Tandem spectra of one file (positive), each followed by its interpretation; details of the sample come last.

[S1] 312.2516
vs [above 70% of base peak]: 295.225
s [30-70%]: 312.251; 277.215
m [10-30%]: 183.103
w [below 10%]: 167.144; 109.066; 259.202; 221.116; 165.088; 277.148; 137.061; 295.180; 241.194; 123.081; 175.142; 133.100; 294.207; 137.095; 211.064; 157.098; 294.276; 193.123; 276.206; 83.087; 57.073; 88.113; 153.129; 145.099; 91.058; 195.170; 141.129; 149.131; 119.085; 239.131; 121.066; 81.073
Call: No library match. Formula candidates: C18H34NO3+, score 0.60. Under C18H34NO3+: main product ions: 295.225 C18H31O3+, 277.215 C18H29O2+. Mass differences fit NH3 to 295.225. Retention 76 s.

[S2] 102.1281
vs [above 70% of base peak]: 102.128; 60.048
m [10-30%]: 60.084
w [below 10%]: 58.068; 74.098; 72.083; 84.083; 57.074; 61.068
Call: Tentative composition C6H16N+. Retention 79 s.

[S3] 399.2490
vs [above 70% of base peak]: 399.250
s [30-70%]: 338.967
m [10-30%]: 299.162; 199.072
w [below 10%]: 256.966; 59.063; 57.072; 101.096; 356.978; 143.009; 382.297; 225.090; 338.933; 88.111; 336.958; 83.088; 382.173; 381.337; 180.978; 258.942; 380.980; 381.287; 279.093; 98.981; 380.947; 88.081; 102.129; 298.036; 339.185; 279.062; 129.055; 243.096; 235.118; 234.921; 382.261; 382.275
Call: Tentative composition C18H40O7P+. Class: Organic phosphoric acids and derivatives. (p = 0.79). Retention 82 s.
Fragment ions: m/z 101.096 C6H13O+; m/z 143.009 C2H8O5P+; m/z 199.072 C6H16O5P+; m/z 299.162 C12H28O6P+; m/z 399.250 C18H40O7P+ (precursor)

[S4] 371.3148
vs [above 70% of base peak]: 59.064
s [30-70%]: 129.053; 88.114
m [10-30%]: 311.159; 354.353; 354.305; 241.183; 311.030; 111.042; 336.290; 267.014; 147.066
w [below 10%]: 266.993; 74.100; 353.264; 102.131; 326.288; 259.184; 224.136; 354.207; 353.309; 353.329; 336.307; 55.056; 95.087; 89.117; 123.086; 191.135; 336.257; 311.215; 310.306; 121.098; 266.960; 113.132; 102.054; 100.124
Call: Tentative composition C22H43O4+. Retention 84 s.

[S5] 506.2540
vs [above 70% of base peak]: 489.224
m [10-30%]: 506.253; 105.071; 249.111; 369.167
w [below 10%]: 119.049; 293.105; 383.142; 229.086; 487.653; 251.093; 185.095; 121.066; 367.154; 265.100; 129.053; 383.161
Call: Tentative composition C30H36NO6+. (p = 0.57). Retention 84 s.
Fragment ions: m/z 119.049 C8H7O+; m/z 249.111 C14H17O4+; m/z 369.167 C22H25O5+; m/z 489.224 C30H33O6+ (NH3 lost); m/z 506.253 C30H36NO6+ (precursor)

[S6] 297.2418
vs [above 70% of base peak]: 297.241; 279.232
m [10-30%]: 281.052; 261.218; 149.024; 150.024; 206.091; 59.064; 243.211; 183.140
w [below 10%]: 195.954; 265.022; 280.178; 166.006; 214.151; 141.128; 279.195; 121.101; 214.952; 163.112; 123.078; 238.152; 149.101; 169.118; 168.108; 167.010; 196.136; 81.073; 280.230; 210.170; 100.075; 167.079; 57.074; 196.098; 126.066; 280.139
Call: The ion is C18H33O3+. Retention 87 s.

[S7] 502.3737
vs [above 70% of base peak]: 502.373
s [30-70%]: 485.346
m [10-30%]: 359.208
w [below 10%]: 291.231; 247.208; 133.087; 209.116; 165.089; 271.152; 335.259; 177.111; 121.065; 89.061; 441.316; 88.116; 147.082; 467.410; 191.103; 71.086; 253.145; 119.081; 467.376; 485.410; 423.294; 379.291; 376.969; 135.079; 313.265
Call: [M+NH4]+ of C27H48O7; a weak lead is CCCCCCCCCc1ccc(OCCOCCOCCOCCOCCOCCO)cc1 or something close to it. A better scan would help confirm this. (p = 0.51). Retention 88 s.
Fragment ions: m/z 209.116 C12H17O3+; m/z 271.152 C14H23O5+; m/z 359.208 C18H31O7+; m/z 485.346 C27H49O7+ (NH3 lost); m/z 502.373 C27H52NO7+ (precursor)
Candidates for C27H48O7 [M+NH4]+, with the chance of each: CCCCCCCCCc1ccc(OCCOCCOCCOCCOCCOCCO)cc1 (30%); CCCCCCC(C)(C)c1ccc(OCCOCCOCCOCCOCCOCCO)cc1 (4%); CCC(C)CCC(CC)c1ccc(OCCOCCOCCOCCOCCOCCO)cc1 (4%); CCCCCC(C)(CC)c1ccc(OCCOCCOCCOCCOCCOCCO)cc1 (3%); not listed (59%)

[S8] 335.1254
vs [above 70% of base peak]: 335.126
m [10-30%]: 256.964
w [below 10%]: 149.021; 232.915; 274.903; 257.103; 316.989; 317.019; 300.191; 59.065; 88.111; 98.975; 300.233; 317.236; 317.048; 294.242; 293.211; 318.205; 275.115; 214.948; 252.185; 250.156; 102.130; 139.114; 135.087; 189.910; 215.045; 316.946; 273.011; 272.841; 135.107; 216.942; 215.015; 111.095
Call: The ion is C19H20NaO4+. Another ion of the same compound would help confirm this. Retention 89 s.

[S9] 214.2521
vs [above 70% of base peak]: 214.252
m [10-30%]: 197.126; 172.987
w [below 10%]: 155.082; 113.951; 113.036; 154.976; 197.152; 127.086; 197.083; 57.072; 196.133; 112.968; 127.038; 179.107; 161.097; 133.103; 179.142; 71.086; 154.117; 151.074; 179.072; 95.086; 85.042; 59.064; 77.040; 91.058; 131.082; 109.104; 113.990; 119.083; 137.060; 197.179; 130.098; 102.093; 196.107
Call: Tentative composition C14H32N+. A better scan would help confirm this. Retention 100 s.

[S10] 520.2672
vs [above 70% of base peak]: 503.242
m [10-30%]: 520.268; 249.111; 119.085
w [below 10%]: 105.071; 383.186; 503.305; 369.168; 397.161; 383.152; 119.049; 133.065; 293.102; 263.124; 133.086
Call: Tentative composition C31H38NO6+. (p = 0.58). Retention 104 s.
Fragment ions: m/z 119.085 C9H11+; m/z 249.111 C14H17O4+; m/z 383.186 C23H27O5+; m/z 503.242 C31H35O6+ (NH3 lost); m/z 520.268 C31H38NO6+ (precursor)

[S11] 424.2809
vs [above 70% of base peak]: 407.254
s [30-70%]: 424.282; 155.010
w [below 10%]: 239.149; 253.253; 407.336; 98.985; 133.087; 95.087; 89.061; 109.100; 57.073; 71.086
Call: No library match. Formula candidates: C20H43NO6P+, score 0.54. Under C20H43NO6P+: peaks explained: 407.254 C20H40O6P+, 253.253 C17H33O+, 155.010 C3H8O5P+. Mass differences fit NH3 to 407.254. Retention 105 s.

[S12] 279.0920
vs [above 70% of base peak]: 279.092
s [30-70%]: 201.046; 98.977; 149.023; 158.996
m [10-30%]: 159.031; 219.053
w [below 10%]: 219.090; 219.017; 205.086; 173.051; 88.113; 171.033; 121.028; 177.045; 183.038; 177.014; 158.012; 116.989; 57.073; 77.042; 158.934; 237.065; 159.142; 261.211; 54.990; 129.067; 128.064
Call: Reads as metal adduct ion. (p = 0.56). Retention 131 s.

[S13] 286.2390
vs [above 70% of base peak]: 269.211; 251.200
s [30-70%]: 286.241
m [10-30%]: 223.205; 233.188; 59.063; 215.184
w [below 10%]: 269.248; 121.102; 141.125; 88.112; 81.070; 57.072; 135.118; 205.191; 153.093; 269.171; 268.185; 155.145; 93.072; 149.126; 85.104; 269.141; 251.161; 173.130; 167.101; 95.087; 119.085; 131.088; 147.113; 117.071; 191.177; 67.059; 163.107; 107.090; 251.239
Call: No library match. Formula candidates: C16H32NO3+, score 0.61. If right, neutral C16H31NO3, [M+H]+. Under C16H32NO3+: fragments: 269.211 C16H29O3+, 251.200 C16H27O2+, 233.188 C16H25O+, 223.205 C15H27O+, 88.112 C5H14N+, 81.070 C6H9+. Mass differences fit H2O + NH3 to 251.200. Retention 131 s.

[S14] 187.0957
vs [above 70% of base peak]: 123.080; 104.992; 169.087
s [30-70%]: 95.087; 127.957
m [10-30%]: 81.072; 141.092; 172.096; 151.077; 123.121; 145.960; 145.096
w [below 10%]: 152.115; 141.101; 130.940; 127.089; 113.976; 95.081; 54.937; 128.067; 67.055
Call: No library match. No confident formula. Mass differences fit CH2O2 + H2O to 123.080. Low-mass fragments fit 123.080 C8H11O+. Retention 136 s.

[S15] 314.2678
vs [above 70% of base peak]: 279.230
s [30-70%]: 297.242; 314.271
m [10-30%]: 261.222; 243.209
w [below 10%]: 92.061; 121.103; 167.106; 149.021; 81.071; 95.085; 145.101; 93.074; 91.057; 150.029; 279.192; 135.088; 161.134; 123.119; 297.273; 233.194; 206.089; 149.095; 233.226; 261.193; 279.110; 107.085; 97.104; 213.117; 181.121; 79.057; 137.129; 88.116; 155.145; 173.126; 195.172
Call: Tentative composition C18H36NO3+. Another ion of the same compound would help confirm this. Retention 137 s.

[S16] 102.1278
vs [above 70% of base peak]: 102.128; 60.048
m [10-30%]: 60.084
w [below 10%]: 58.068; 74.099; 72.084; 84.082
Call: Tentative composition C6H16N+. Much of the strong signal is not assigned to this ion. Retention 141 s.

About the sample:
Sample: material: standard lipid mix; run type: standard
Project: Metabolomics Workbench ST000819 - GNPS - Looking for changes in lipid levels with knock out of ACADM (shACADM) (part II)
